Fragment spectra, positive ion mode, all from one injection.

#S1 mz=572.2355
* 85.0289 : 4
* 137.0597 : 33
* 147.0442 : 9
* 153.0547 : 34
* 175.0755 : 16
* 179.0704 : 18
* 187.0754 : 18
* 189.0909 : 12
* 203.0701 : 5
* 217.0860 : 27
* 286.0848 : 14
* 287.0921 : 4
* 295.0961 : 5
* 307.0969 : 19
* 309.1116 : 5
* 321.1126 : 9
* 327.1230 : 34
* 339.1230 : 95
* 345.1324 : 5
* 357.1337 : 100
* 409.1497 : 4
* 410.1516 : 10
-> Ion C26H38NO13+, likely [M+NH4]+ of C26H34O13; structure open. Some main peaks are unassigned, so the spectrum may be mixed. Retention 3.9 min.

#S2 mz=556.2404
* 58.9521 : 7
* 131.0495 : 16 = C9H7O+
* 137.0597 : 100 = C8H9O2+
* 151.0762 : 7 = C9H11O2+
* 161.0597 : 15 = C10H9O2+
* 163.0754 : 27 = C10H11O2+
* 175.0755 : 22 = C11H11O2+
* 179.0701 : 20 = C10H11O3+
* 187.0763 : 18 = C12H11O2+
* 189.0910 : 28 = C12H13O2+
* 217.0858 : 53 = C13H13O3+
* 219.1016 : 10 = C13H15O3+
* 235.0959 : 52
* 245.1716 : 8
* 291.1010 : 37
* 311.1288 : 26
* 323.1291 : 45
* 329.1395 : 25 = C19H21O5+
* 341.1384 : 39
* 359.1515 : 9
* 406.1746 : 12
* 425.1481 : 11 = C23H23NO7+•
-> [M+NH4]+ of C26H34O12; a weak lead is COc1cc(C2OCC(C(O)c3ccc(OC4OC(CO)C(O)C(O)C4O)c(OC)c3)C2CO)ccc1O or something close to it. Likely class: Lignan glycosides. Estimated probability 0.51. Retention 3.8 min.

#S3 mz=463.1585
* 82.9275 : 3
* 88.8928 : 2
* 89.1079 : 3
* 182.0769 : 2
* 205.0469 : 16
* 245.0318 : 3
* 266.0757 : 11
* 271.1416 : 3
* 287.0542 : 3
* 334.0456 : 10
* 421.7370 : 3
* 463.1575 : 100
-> The ion is C21H28NaO10+. A better scan would help confirm this. Retention 3.6 min.

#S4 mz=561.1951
* 137.0598 : 1 = C8H9O2+
* 163.0765 : 1
* 185.0576 : 1 = C10H10NaO2+
* 189.0906 : 1
* 201.0369 : 1 = C6H10NaO6+
* 203.0526 : 20 = C6H12NaO6+
* 348.2667 : 1
* 381.1313 : 16 = C20H22NaO6+
* 399.1418 : 2 = C20H24NaO7+
* 409.2567 : 1
* 422.1735 : 1
* 479.4151 : 1
* 561.1946 : 100 = precursor
-> Likely Tanegoside (Not validated), COc1cc(C2OCC(C(OC3OC(CO)C(O)C(O)C3O)c3ccc(O)c(OC)c3)C2CO)ccc1O or a close isomer (C26H34O12, [M+Na]+). Likely class: Lignan glycosides. Estimated probability 0.83. Retention 3.8 min.
Chance of each structure for C26H34O12 [M+Na]+: 18% Tanegoside (Not validated), COc1cc(C2OCC(C(OC3OC(CO)C(O)C(O)C3O)c3ccc(O)c(OC)c3)C2CO)ccc1O; 82% other

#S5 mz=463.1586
* 53.0605 : 1
* 99.0452 : 1
* 168.0006 : 1
* 205.0471 : 17 = C9H10NaO4+
* 266.0763 : 14 = C11H15NaO6+•
* 267.0841 : 1 = C11H16NaO6+
* 292.3553 : 1
* 433.1585 : 1
* 463.1579 : 100 = precursor
-> [M+Na]+ of C21H28O10; best candidate, uncertain: COc1cc(C(O)C(CO)Oc2c(OC)cc(C(O)C(O)CO)cc2OC)ccc1O. Estimated probability 0.60. Retention 3.5 min.
Chance of each structure for C21H28O10 [M+Na]+: 60% COc1cc(C(O)C(CO)Oc2c(OC)cc(C(O)C(O)CO)cc2OC)ccc1O; 40% other

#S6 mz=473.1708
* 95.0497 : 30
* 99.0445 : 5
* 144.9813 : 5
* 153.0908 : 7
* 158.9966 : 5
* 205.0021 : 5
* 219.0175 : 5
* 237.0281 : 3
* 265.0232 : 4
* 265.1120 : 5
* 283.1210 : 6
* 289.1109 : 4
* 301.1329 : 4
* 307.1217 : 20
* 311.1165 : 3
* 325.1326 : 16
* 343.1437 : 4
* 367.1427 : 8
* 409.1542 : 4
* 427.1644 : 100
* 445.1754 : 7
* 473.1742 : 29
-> Fragments with one fitting formula: 99.0445 C5H7O2+, 95.0497 C6H7O+. Retention 3.9 min.

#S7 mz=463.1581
* 90.0865 : 1
* 161.0598 : 6 = C10H9O2+
* 193.0863 : 2 = C11H13O3+
* 202.1606 : 2
* 205.0475 : 15 = C9H10NaO4+
* 266.0765 : 13 = C11H15NaO6+•
* 267.0857 : 3 = C11H16NaO6+
* 273.0381 : 2 = C12H10NaO6+
* 315.2004 : 2
* 445.1370 : 2
* 463.1580 : 100 = precursor
-> [M+Na]+ of C21H28O10; best candidate, uncertain: COc1cc(C(O)C(CO)Oc2c(OC)cc(C(O)C(O)CO)cc2OC)ccc1O. Estimated probability 0.57. Retention 3.5 min.
Chance of each structure for C21H28O10 [M+Na]+: 57% COc1cc(C(O)C(CO)Oc2c(OC)cc(C(O)C(O)CO)cc2OC)ccc1O; 43% other

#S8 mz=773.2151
* 71.0500 : 4
* 85.0292 : 12 = C4H5O2+
* 129.0547 : 4
* 303.0501 : 100 = C15H11O7+
* 365.1201 : 3
* 465.1031 : 31 = C21H21O12+
-> Ion C33H41O21+, likely [M+H]+ of C33H40O21; structure open. Likely class: Flavonoids. Estimated probability 1.00. Retention 3.4 min.
Chance of each structure for C33H40O21 [M+H]+: 8% CC1OC(OC2C(Oc3c(-c4ccc(O)c(O)c4)oc4cc(OC5OC(CO)C(O)C(O)C5O)cc(O)c4c3=O)OC(CO)C(O)C2O)C(O)C(O)C1O; 4% CC1OC(OCC2OC(Oc3c(-c4ccc(O)cc4)oc4cc(O)c(OC5OC(CO)C(O)C(O)C5O)c(O)c4c3=O)C(O)C(O)C2O)C(O)C(O)C1O; 3% CC1OC(OCC2OC(Oc3cc(O)c4c(=O)c(OC5OC(CO)C(O)C(O)C5O)c(-c5ccc(O)c(O)c5)oc4c3)C(O)C(O)C2O)C(O)C(O)C1O; 85% other

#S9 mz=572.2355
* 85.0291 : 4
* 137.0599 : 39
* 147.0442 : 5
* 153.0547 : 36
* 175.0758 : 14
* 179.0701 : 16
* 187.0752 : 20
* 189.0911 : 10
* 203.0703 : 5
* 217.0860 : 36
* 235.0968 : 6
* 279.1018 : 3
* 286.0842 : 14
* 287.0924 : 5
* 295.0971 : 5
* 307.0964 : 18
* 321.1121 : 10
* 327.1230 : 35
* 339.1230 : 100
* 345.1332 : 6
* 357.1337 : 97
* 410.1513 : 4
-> Ion C26H38NO13+, likely [M+NH4]+ of C26H34O13; structure open. Some main peaks are unassigned, so the spectrum may be mixed. Retention 3.9 min.

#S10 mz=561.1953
* 120.8823 : 2
* 202.2574 : 2
* 203.0531 : 19 = C6H12NaO6+
* 381.1329 : 15 = C20H22NaO6+
* 464.7391 : 2
* 561.1949 : 100 = precursor
-> [M+Na]+ of C26H34O12; a weak lead is Tanegoside (Not validated), COc1cc(C2OCC(C(OC3OC(CO)C(O)C(O)C3O)c3ccc(O)c(OC)c3)C2CO)ccc1O or something close to it. Estimated probability 0.62. Retention 3.4 min.
Chance of each structure for C26H34O12 [M+Na]+: 62% Tanegoside (Not validated), COc1cc(C2OCC(C(OC3OC(CO)C(O)C(O)C3O)c3ccc(O)c(OC)c3)C2CO)ccc1O; 38% other

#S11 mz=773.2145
* 71.0499 : 6 = C4H7O+
* 85.0290 : 10 = C4H5O2+
* 129.0549 : 3
* 303.0500 : 100 = C15H11O7+
* 465.1033 : 30 = C21H21O12+
-> Ion C33H41O21+, likely [M+H]+ of C33H40O21; structure open. Likely class: Flavonoids. Estimated probability 1.00. Retention 3.4 min.
Chance of each structure for C33H40O21 [M+H]+: 8% CC1OC(OC2C(Oc3c(-c4ccc(O)c(O)c4)oc4cc(OC5OC(CO)C(O)C(O)C5O)cc(O)c4c3=O)OC(CO)C(O)C2O)C(O)C(O)C1O; 4% CC1OC(OCC2OC(Oc3c(-c4ccc(O)cc4)oc4cc(O)c(OC5OC(CO)C(O)C(O)C5O)c(O)c4c3=O)C(O)C(O)C2O)C(O)C(O)C1O; 3% CC1OC(OCC2OC(Oc3cc(O)c4c(=O)c(OC5OC(CO)C(O)C(O)C5O)c(-c5ccc(O)c(O)c5)oc4c3)C(O)C(O)C2O)C(O)C(O)C1O; 85% other

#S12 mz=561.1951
* 61.0758 : 2
* 90.8658 : 2
* 92.0430 : 2
* 203.0527 : 14 = C6H12NaO6+
* 381.1315 : 12 = C20H22NaO6+
* 399.1441 : 3 = C22H23O7+
* 507.3402 : 2
* 561.1946 : 100 = precursor
-> Ion C26H34NaO12+, likely [M+Na]+ of C26H34O12; structure open. Estimated probability 0.71. Retention 3.5 min.

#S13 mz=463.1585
* 84.0041 : 1
* 110.0462 : 1
* 153.8967 : 1
* 205.0473 : 16 = C9H10NaO4+
* 266.0763 : 11 = C11H15NaO6+•
* 267.0840 : 3 = C11H16NaO6+
* 280.7226 : 1
* 287.0569 : 2
* 463.1580 : 100 = precursor
-> [M+Na]+ of C21H28O10; best candidate, uncertain: COc1cc(C(O)C(CO)Oc2c(OC)cc(C(O)C(O)CO)cc2OC)ccc1O. Estimated probability 0.60. Retention 3.8 min.
Chance of each structure for C21H28O10 [M+Na]+: 60% COc1cc(C(O)C(CO)Oc2c(OC)cc(C(O)C(O)CO)cc2OC)ccc1O; 40% other

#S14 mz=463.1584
* 92.9625 : 1
* 205.0472 : 18 = C9H10NaO4+
* 243.9520 : 1
* 266.0765 : 13 = C11H15NaO6+•
* 267.0850 : 2 = C11H16NaO6+
* 271.1827 : 1
* 287.0565 : 1
* 334.0886 : 2
* 334.1252 : 3
* 334.1873 : 1
* 334.2519 : 1
* 370.7704 : 1
* 463.1580 : 100 = precursor
-> [M+Na]+ of C21H28O10; best candidate, uncertain: COc1cc(C(O)C(CO)Oc2c(OC)cc(C(O)C(O)CO)cc2OC)ccc1O. Estimated probability 0.58. Retention 3.8 min.
Chance of each structure for C21H28O10 [M+Na]+: 58% COc1cc(C(O)C(CO)Oc2c(OC)cc(C(O)C(O)CO)cc2OC)ccc1O; 42% other

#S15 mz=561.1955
* 180.8646 : 2
* 203.0528 : 20 = C6H12NaO6+
* 337.6711 : 3
* 381.1320 : 11 = C20H22NaO6+
* 520.0310 : 5
* 561.1953 : 100 = precursor
-> [M+Na]+ of C26H34O12; a weak lead is Tanegoside (Not validated), COc1cc(C2OCC(C(OC3OC(CO)C(O)C(O)C3O)c3ccc(O)c(OC)c3)C2CO)ccc1O or something close to it. Estimated probability 0.51. Retention 3.5 min.
Chance of each structure for C26H34O12 [M+Na]+: 51% Tanegoside (Not validated), COc1cc(C2OCC(C(OC3OC(CO)C(O)C(O)C3O)c3ccc(O)c(OC)c3)C2CO)ccc1O; 5% COc1ccc(C2OCC(C(OC3OC(CO)C(O)C(O)C3O)c3ccc(OC)c(O)c3)C2CO)cc1O; 44% other

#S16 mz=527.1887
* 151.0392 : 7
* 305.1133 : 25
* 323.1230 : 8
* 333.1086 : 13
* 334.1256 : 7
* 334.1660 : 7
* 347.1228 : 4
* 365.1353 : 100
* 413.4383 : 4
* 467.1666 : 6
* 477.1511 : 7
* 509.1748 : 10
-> Precursor loses C6H10O5 to 365.1353. Fragments with one fitting formula: 151.0392 C8H7O3+. Retention 3.7 min.

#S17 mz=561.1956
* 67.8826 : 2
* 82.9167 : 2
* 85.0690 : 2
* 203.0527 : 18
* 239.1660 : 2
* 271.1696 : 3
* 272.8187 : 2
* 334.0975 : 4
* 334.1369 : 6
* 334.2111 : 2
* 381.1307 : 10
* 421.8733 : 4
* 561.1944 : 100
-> Ion C26H34NaO12+, likely [M+Na]+ of C26H34O12; structure open. Retention 3.5 min.

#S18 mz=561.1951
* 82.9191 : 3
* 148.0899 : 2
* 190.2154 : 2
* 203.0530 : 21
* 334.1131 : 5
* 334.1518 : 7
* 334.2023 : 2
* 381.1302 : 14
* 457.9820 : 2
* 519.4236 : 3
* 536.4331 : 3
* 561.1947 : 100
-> Ion C26H34NaO12+, likely [M+Na]+ of C26H34O12; structure open. Retention 3.4 min.

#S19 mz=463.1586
* 74.0331 : 1
* 108.8926 : 1
* 205.0472 : 18 = C9H10NaO4+
* 266.0762 : 12 = C11H15NaO6+•
* 267.0842 : 1 = C11H16NaO6+
* 269.1412 : 1
* 271.1628 : 1
* 287.0571 : 1
* 307.1872 : 1
* 325.2614 : 1
* 334.0695 : 1
* 334.1026 : 4 = C15H19NaO7+•
* 415.1450 : 1
* 421.8157 : 2
* 463.1578 : 100 = precursor
-> [M+Na]+ of C21H28O10; best candidate, uncertain: COc1cc(C(O)C(CO)Oc2c(OC)cc(C(O)C(O)CO)cc2OC)ccc1O. Estimated probability 0.57. Retention 3.6 min.
Chance of each structure for C21H28O10 [M+Na]+: 57% COc1cc(C(O)C(CO)Oc2c(OC)cc(C(O)C(O)CO)cc2OC)ccc1O; 43% other

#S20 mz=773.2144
* 71.0498 : 7 = C4H7O+
* 85.0292 : 14 = C4H5O2+
* 129.0550 : 5 = C6H9O3+
* 303.0501 : 100 = C15H11O7+
* 416.1330 : 3
* 465.1021 : 32
* 576.2839 : 3
-> Ion C33H41O21+, likely [M+H]+ of C33H40O21; structure open. Likely class: Flavonoids. Estimated probability 1.00. Retention 3.5 min.
Chance of each structure for C33H40O21 [M+H]+: 8% CC1OC(OC2C(Oc3c(-c4ccc(O)c(O)c4)oc4cc(OC5OC(CO)C(O)C(O)C5O)cc(O)c4c3=O)OC(CO)C(O)C2O)C(O)C(O)C1O; 4% CC1OC(OCC2OC(Oc3c(-c4ccc(O)cc4)oc4cc(O)c(OC5OC(CO)C(O)C(O)C5O)c(O)c4c3=O)C(O)C(O)C2O)C(O)C(O)C1O; 3% CC1OC(OCC2OC(Oc3cc(O)c4c(=O)c(OC5OC(CO)C(O)C(O)C5O)c(-c5ccc(O)c(O)c5)oc4c3)C(O)C(O)C2O)C(O)C(O)C1O; 85% other

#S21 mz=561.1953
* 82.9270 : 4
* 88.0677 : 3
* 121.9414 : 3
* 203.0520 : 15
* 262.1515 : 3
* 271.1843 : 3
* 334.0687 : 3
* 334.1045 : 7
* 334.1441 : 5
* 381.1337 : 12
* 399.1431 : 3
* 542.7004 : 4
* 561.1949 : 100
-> Ion C26H34NaO12+, likely [M+Na]+ of C26H34O12; structure open. Retention 3.5 min.

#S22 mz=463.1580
* 101.1250 : 1
* 169.9790 : 1
* 205.0473 : 16 = C9H10NaO4+
* 266.0767 : 11 = C11H15NaO6+•
* 267.0847 : 2 = C11H16NaO6+
* 340.7503 : 1
* 352.7232 : 1
* 463.1581 : 100 = precursor
-> [M+Na]+ of C21H28O10; best candidate, uncertain: COc1cc(C(O)C(CO)Oc2c(OC)cc(C(O)C(O)CO)cc2OC)ccc1O. Estimated probability 0.60. Retention 3.5 min.
Chance of each structure for C21H28O10 [M+Na]+: 60% COc1cc(C(O)C(CO)Oc2c(OC)cc(C(O)C(O)CO)cc2OC)ccc1O; 40% other

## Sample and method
Organism: Oenothera biennis
Acquired on: Orbitrap Fusion
Material: leaf
Setting: botanical garden, adult live plants
Dataset: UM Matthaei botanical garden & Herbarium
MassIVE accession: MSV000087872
